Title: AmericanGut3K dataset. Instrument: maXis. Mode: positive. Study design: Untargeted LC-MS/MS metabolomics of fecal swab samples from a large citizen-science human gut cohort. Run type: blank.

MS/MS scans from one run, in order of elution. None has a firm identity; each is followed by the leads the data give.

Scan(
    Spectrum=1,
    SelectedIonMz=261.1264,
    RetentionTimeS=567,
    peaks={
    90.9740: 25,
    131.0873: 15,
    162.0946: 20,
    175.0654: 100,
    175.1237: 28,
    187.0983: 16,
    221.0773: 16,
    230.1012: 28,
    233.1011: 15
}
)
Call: Candidate ion formulas, none certain: C11H21N2O3S+ 0.16. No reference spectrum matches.

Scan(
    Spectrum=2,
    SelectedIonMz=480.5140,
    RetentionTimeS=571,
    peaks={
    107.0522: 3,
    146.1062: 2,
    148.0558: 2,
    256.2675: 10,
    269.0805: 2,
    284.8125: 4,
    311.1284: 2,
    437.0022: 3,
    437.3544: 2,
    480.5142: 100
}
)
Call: Best ion formula, uncertain: C32H66NO+. This scan alone may not settle the call.

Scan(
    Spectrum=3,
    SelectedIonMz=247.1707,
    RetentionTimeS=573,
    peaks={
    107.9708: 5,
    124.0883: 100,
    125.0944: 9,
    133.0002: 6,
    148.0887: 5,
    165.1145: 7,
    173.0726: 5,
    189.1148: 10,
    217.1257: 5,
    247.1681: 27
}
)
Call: Best ion formula, uncertain: C16H23O2+. This scan alone may not settle the call. (p = 0.82)

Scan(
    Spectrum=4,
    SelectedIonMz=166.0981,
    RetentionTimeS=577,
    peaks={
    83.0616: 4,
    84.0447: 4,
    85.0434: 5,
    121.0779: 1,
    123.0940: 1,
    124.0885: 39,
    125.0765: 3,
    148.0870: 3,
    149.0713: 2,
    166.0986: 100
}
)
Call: Best ion formula, uncertain: C8H12N3O+. This scan alone may not settle the call.

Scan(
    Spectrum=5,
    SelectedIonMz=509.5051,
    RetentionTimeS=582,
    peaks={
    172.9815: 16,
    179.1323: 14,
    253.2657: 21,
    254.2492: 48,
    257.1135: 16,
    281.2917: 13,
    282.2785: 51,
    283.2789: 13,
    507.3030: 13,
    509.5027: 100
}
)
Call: Best ion formula, uncertain: C32H65N2O2+. This scan alone may not settle the call.

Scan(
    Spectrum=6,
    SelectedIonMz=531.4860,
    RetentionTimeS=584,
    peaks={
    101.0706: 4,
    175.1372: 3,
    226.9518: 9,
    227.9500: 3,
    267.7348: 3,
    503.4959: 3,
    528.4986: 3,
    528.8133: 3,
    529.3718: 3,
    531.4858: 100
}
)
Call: The ion is C32H64N2NaO2+. This ion alone may not settle the call.

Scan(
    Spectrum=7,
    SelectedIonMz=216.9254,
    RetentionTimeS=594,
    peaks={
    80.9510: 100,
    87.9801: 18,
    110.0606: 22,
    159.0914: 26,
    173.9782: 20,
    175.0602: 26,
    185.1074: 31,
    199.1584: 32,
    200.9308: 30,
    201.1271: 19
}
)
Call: Formula: undetermined. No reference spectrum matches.

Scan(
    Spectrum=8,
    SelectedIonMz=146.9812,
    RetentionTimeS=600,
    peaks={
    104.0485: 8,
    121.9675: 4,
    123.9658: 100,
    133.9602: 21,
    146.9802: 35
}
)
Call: Reads as inorganic or metal-containing ion. (p = 0.80)

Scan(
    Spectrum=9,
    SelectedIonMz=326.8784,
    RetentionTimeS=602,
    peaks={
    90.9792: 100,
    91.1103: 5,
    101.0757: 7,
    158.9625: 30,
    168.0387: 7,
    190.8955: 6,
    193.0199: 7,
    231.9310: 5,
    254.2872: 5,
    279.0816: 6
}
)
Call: Likely salt cluster ion: C2H6O6Cl2Na4K+. (p = 0.97)

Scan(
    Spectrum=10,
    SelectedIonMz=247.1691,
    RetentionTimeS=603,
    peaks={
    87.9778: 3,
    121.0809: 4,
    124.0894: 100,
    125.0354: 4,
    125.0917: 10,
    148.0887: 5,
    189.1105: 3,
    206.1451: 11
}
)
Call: Best ion formula, uncertain: C16H23O2+. This scan alone may not settle the call.

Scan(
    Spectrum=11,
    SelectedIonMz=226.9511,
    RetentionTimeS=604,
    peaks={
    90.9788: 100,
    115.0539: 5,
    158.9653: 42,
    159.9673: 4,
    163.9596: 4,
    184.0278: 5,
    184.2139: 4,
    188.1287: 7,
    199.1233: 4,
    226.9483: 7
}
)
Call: Reads as inorganic or metal-containing ion. (p = 0.80)

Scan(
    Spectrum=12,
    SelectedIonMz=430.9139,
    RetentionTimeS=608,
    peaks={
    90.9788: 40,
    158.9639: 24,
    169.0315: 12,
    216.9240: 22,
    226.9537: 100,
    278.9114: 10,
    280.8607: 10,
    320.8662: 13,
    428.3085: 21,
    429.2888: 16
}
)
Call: Reads as inorganic or metal-containing ion. This scan alone may not settle the call. (p = 0.72)

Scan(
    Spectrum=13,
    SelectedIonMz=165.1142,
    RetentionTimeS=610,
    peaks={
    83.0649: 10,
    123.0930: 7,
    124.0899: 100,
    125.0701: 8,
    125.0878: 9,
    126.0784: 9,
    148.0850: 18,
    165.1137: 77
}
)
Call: Best ion formula, uncertain: C8H13N4+. This scan alone may not settle the call.

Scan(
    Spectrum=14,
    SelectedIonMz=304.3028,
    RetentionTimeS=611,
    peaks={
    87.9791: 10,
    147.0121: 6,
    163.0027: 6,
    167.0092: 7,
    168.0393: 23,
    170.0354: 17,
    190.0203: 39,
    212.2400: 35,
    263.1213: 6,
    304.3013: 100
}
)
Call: Formula: undetermined. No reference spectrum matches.

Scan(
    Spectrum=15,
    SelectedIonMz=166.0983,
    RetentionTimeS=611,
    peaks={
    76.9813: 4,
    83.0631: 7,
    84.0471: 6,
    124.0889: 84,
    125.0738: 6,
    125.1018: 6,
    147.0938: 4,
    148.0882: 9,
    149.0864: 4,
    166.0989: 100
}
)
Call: Precursor loses H2O to 148.0882. Candidate ion formulas, none certain: C8H12N3O+ 0.25. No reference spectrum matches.

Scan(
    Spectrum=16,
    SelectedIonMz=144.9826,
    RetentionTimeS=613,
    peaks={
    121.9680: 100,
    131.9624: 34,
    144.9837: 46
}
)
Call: Reads as inorganic or metal-containing ion. (p = 0.80)

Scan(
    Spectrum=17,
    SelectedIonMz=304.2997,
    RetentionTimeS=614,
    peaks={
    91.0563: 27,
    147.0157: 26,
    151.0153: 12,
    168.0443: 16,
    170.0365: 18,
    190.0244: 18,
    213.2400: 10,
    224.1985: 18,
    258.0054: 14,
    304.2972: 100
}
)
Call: The ion is C21H38N+. This scan alone may not settle the call.

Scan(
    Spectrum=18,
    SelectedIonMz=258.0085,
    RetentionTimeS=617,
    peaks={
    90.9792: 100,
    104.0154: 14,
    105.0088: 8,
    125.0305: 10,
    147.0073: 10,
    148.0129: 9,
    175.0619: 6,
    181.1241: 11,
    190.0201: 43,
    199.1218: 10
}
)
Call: Reads as inorganic or metal-containing ion. This scan alone may not settle the call. (p = 0.56)

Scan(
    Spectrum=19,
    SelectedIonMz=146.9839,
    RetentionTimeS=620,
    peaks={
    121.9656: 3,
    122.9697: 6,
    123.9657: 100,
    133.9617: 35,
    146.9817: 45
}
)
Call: Reads as inorganic or metal-containing ion. (p = 0.80)

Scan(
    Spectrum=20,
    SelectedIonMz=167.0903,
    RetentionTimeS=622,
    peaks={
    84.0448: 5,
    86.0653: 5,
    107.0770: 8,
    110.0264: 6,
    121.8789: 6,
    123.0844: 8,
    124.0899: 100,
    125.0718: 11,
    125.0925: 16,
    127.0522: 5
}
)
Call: Best ion formula, uncertain: C9H12NO2+. The selected precursor is its M+1 isotope peak.

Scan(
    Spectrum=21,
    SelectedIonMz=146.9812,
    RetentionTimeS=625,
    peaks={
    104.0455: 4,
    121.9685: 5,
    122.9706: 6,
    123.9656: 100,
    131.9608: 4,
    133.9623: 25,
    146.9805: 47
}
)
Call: Reads as inorganic or metal-containing ion. (p = 0.80)

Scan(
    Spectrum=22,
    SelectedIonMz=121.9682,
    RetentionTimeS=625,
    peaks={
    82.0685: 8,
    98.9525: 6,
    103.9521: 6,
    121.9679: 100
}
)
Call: Reads as inorganic or metal-containing ion. (p = 0.80)

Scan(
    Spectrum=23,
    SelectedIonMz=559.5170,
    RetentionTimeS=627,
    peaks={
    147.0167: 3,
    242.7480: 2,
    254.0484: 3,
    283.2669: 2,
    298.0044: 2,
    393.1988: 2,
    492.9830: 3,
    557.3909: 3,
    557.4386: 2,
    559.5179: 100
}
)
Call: Best ion formula, uncertain: C34H68N2NaO2+. This ion alone may not settle the call.

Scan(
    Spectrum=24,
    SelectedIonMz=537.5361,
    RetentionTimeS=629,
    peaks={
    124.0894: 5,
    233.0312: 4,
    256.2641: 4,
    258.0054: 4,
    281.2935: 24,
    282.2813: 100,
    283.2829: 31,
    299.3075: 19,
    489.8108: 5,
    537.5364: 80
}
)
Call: The ion is C34H69N2O2+. This scan alone may not settle the call.
